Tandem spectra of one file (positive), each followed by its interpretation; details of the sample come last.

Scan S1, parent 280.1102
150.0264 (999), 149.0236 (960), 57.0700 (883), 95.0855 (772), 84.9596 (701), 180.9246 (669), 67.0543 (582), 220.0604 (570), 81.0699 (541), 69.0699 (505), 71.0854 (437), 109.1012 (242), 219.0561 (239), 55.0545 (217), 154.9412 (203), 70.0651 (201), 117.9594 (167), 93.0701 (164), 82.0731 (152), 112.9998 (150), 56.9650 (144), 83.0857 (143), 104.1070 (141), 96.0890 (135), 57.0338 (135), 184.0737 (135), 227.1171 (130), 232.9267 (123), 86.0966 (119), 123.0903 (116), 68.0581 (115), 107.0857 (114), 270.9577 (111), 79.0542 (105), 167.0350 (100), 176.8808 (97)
By mass alone: 109.1012 C8H13+, 107.0857 C8H11+, 95.0855 C7H11+, 93.0701 C7H9+, 86.0966 C5H12N+, 83.0857 C6H11+, 81.0699 C6H9+, 79.0542 C6H7+, 71.0854 C5H11+, 70.0651 C4H8N+, 69.0699 C5H9+, 67.0543 C5H7+, 57.0700 C4H9+, 57.0338 C3H5O+, 55.0545 C4H7+. Possible markers: 70.0651 (proline immonium). RT = 5.7 min

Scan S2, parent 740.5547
86.0963 (999, C5H12N+), 146.9815 (682, C2H5NaO4P+), 184.0731 (663), 681.4838 (299, C37H71NaO7P+ loss of C3H9N), 67.0543 (264, C5H7+), 55.0545 (245, C4H7+), 81.0698 (231, C6H9+), 95.0855 (230, C7H11+), 71.0729 (198), 69.0335 (195, C4H5O+), 69.0698 (185, C5H9+), 124.9994 (184), 57.0701 (184, C4H9+), 93.0697 (162, C7H9+), 740.5524 (159, precursor), 79.0540 (158, C6H7+), 279.2679 (142, C19H35O+), 97.0646 (118, C6H9O+), 71.0855 (95, C5H11+), 83.0853 (95, C6H11+), 535.5029 (87), 83.0490 (84, C5H7O+), 109.1009 (78, C8H13+), 557.4893 (73, C35H66NaO3+ loss of C5H14NO4P), 97.1010 (73, C7H13+), 121.1010 (48, C9H13+), 57.0336 (45, C3H5O+), 85.1010 (44, C6H13+), 60.0808 (39), 306.2777 (35), 107.0851 (31), 123.1167 (30), 403.0215 (28), 56.0496 (28), 59.0494 (25), 331.8030 (23)
Best ion formula, uncertain: C40H80NNaO7P+. Class: Glycerophospholipids. Confidence 0.71. RT = 4.6 min

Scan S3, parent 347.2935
347.2935 (999, precursor), 121.1009 (526, C9H13+), 93.0698 (403, C7H9+), 81.0698 (401, C6H9+), 67.0543 (349, C5H7+), 95.0855 (336, C7H11+), 113.0595 (307, C6H9O2+), 79.0542 (277, C6H7+), 135.1167 (266, C10H15+), 107.0855 (226, C8H11+), 105.0698 (204, C8H9+), 91.0540 (178, C7H7+), 109.1010 (169, C8H13+), 55.0545 (138, C4H7+), 119.0853 (128, C9H11+), 69.0697 (112, C5H9+), 149.1323 (97, C11H17+ loss of C12H22O2), 315.2675 (84, C22H35O+ loss of CH4O), 133.1010 (78, C10H13+), 83.0853 (75, C6H11+), 123.1165 (70, C9H15+), 205.1943 (69, C15H25+ loss of C8H14O2), 191.1790 (67, C14H23+ loss of C9H16O2), 57.0699 (65, C4H9+), 131.0852 (63, C10H11+), 147.1163 (41, C11H15+), 297.2569 (40, C22H33+ loss of CH6O2), 171.1165 (39, C13H15+ loss of C10H24O2), 163.1117 (38, C11H15O+ loss of C12H24O), 137.1321 (31, C10H17+), 163.1477 (31, C12H19+ loss of C11H20O2), 117.0694 (29, C9H9+), 95.0489 (28, C6H7O+), 177.1272 (27, C12H17O+ loss of C11H22O), 263.1990 (27), 199.1481 (25)
Tentatively the lipid FA 22:4 methyl ester (C23H38O2, [M+H]+). Confidence 0.59. RT = 7.5 min

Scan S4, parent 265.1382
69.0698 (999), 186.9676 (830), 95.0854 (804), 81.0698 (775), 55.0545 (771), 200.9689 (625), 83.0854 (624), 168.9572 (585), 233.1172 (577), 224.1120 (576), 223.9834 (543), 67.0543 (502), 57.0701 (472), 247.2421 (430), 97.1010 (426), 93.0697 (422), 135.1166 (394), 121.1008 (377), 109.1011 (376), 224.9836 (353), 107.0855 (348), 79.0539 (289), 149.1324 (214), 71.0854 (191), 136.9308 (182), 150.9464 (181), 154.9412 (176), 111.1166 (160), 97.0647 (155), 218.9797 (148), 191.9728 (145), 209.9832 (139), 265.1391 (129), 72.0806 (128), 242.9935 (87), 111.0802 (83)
By mass alone: 149.1324 C11H17+, 135.1166 C10H15+, 121.1008 C9H13+, 111.1166 C8H15+, 111.0802 C7H11O+, 109.1011 C8H13+, 107.0855 C8H11+, 97.1010 C7H13+, 97.0647 C6H9O+, 95.0854 C7H11+, 93.0697 C7H9+, 83.0854 C6H11+, 81.0698 C6H9+, 79.0539 C6H7+, 72.0806 C4H10N+, 71.0854 C5H11+, 69.0698 C5H9+, 67.0543 C5H7+, 57.0701 C4H9+, 55.0545 C4H7+. RT = 5.9 min

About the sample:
Source: Mus musculus
Acquired on: Q Exactive
Run details: stomach position: left; health: Chagas disease (infected); method: C8 reverse phase, positive ESI, Q Exactive Plus, ddMS2; time: 12 days; material: stomach tissue
Title: Mice GIMap Stomach Positive
Accession: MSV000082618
